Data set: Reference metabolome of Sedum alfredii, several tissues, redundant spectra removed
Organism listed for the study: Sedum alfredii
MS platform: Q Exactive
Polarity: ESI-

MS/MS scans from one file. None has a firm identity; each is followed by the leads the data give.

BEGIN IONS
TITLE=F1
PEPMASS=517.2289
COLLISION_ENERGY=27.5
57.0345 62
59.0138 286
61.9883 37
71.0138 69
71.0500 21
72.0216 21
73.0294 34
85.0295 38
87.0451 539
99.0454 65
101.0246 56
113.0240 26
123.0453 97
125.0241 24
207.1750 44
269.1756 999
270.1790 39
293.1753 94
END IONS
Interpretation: Ion C24H37O12-, likely [M-H]- of C24H38O12; structure open.

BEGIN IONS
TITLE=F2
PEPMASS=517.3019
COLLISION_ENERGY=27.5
55.0188 22
57.0346 23
59.0138 238 C2H3O2-
61.9883 602
71.0138 254 C3H3O2-
73.0294 76 C3H5O2-
83.0138 43 C4H3O2-
85.0295 143 C4H5O2-
87.0087 16
89.0244 54 C3H5O3-
95.0138 24
99.0089 30 C4H3O3-
101.0244 149 C4H5O3-
113.0246 89 C5H5O3-
161.0455 32 C6H9O5-
473.3106 18
499.2901 50
517.3016 999 C26H45O10- (precursor)
END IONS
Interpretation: Composition C26H45O10-; not identified further.

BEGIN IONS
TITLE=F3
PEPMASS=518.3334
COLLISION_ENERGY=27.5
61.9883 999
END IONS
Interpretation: Candidate ion formulas, none certain: C26H48NO9-, score 0.74.

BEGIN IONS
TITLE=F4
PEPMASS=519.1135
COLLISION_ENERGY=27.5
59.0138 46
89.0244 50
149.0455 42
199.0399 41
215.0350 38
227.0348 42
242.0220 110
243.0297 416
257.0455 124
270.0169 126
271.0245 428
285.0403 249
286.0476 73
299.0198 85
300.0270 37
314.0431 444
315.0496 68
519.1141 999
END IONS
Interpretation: Composition C24H23O13-; not identified further.

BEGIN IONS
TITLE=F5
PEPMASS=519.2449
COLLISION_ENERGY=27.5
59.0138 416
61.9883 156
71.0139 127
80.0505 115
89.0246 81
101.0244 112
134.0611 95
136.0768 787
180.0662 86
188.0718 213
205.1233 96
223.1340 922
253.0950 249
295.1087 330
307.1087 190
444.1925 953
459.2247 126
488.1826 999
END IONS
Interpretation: Losses from the precursor: C2H4O2 to 459.2247. Fragments with one fitting formula: 136.0768 C8H10NO-, 101.0244 C4H5O3-, 89.0246 C3H5O3-, 80.0505 C5H6N-, 71.0139 C3H3O2-, 59.0138 C2H3O2-.

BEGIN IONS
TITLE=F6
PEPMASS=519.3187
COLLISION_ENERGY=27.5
57.0345 288 C3H5O-
59.0138 567 C2H3O2-
61.9883 79
71.0138 236 C3H3O2-
73.0294 71 C3H5O2-
85.0295 115 C4H5O2-
89.0245 76 C3H5O3-
99.0452 224 C5H7O2-
100.0483 59
101.0244 203 C4H5O3-
113.0246 94 C5H5O3-
125.0243 72 C6H5O3-
136.0768 73
341.2696 67
357.2643 94
444.1928 66
488.1825 90
519.3181 999 C26H47O10- (precursor)
END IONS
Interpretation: Ion formula probably C26H47O10-.

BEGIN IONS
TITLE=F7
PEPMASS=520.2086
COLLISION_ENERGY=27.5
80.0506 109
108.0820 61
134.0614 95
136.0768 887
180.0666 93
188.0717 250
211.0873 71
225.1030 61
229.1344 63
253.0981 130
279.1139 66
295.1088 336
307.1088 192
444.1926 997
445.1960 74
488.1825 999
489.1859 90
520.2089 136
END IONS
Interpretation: Fragments with one fitting formula: 136.0768 C8H10NO-, 108.0820 C7H10N-, 80.0506 C5H6N-.

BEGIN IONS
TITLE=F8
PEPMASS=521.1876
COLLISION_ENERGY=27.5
55.0187 24
59.0138 306 C2H3O2-
71.0138 302 C3H3O2-
73.0294 106 C3H5O2-
83.0138 38
85.0295 125 C4H5O2-
87.0088 26
89.0245 110 C3H5O3-
99.0089 46 C4H3O3-
101.0244 213 C4H5O3-
103.0037 999 C3H3O4-
113.0244 108 C5H5O3-
125.0241 29
161.0459 52 C6H9O5-
227.1647 41
345.1548 106
389.2178 169
521.1865 123 C22H33O14- (precursor)
END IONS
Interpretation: Ion C22H33O14-, likely [M-H]- of C22H34O14; structure open.

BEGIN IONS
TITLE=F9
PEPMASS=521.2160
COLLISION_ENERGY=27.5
59.0138 999 C2H3O2-
61.9854 34
61.9883 220
71.0138 281 C3H3O2-
73.0294 77 C3H5O2-
85.0295 121 C4H5O2-
89.0245 63 C3H5O3-
101.0246 161 C4H5O3-
113.0245 73 C5H5O3-
143.0358 36
161.0453 45 C6H9O5-
179.0341 37
317.2123 125 C20H29O3-
341.2323 121
381.2274 61
399.2409 151 C21H35O7-
461.2556 60
479.2648 214
END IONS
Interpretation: Ion formula probably C24H38ClO10-.

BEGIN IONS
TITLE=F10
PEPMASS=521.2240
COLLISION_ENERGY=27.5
59.0138 282 C2H3O2-
60.9931 146 CHO3-
61.9883 80
71.0138 279 C3H3O2-
73.0295 81 C3H5O2-
83.0139 44 C4H3O2-
85.0295 136 C4H5O2-
88.9881 999 C2HO4-
89.0245 199 C3H5O3-
99.0089 36
101.0245 183 C4H5O3-
113.0245 119 C5H5O3-
119.0348 33
122.0614 31
152.0718 53
281.0930 55
359.2804 115
446.1706 61
END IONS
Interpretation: Ion formula probably C23H37O13-.

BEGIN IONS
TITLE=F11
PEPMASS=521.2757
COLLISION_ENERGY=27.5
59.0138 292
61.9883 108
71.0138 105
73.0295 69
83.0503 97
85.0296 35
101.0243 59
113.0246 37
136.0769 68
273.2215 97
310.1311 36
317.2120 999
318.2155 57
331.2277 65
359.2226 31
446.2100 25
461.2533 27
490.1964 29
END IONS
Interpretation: Composition C28H41O9-; not identified further.

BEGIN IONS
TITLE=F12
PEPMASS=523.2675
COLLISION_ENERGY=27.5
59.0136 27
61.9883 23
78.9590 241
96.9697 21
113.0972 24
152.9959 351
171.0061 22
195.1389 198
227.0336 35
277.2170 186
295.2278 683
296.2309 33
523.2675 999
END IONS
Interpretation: Composition C24H44O10P-; not identified further.

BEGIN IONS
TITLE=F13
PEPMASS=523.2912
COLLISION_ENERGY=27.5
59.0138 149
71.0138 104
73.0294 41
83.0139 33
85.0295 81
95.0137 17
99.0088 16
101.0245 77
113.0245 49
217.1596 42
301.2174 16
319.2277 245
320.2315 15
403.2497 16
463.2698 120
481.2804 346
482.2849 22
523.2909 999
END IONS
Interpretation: Composition C28H43O9-; not identified further.

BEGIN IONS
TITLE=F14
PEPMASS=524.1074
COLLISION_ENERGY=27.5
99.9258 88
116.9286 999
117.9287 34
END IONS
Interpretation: Reads as inorganic or metal-containing ion.

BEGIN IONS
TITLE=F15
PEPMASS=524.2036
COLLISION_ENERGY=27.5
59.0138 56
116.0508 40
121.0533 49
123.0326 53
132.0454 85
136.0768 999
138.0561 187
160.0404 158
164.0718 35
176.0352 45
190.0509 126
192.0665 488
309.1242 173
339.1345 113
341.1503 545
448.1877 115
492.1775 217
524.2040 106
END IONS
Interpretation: Fragments with one fitting formula: 138.0561 C7H8NO2-, 136.0768 C8H10NO-, 132.0454 C8H6NO-, 59.0138 C2H3O2-.
